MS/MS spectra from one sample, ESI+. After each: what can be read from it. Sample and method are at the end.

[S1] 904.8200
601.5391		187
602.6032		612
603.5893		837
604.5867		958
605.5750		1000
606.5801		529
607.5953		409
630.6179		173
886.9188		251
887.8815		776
The ion is C57H108NO6+. What was isolated is the M+2 isotope of that ion. It comes off at 28.4 min.

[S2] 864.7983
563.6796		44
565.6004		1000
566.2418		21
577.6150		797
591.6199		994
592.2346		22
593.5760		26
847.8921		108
The ion is C54H106NO6+. A better scan would help confirm this. It comes off at 28.4 min.

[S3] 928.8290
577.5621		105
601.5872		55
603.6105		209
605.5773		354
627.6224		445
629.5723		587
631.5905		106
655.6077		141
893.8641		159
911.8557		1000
The ion is C59H110NO6+. A better scan would help confirm this. It comes off at 28.4 min.

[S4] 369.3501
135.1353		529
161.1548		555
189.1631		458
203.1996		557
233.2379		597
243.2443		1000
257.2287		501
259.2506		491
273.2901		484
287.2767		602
Ion formula probably C27H45+. A better scan would help confirm this. Much of the strong signal is not assigned to this ion. It comes off at 28.4 min.

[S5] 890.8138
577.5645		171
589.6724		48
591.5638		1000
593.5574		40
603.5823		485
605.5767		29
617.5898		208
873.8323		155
Ion formula probably C56H108NO6+. It comes off at 28.4 min.

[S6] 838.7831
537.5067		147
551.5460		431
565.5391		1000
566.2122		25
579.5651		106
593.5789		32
Ion formula probably C52H104NO6+. It comes off at 28.5 min.

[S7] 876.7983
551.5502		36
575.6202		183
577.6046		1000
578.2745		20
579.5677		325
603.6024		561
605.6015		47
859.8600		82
The ion is C55H106NO6+. A better scan would help confirm this. It comes off at 28.5 min.

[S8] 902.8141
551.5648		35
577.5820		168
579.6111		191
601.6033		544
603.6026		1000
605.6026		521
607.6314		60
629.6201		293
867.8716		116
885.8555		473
Ion formula probably C57H108NO6+. A better scan would help confirm this. It comes off at 28.5 min.

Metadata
Source: Homo sapiens
MS platform: LTQ Velos ETD
Method: LC-MS/MS lipidomics positive mode
Material: blood plasma
Clinical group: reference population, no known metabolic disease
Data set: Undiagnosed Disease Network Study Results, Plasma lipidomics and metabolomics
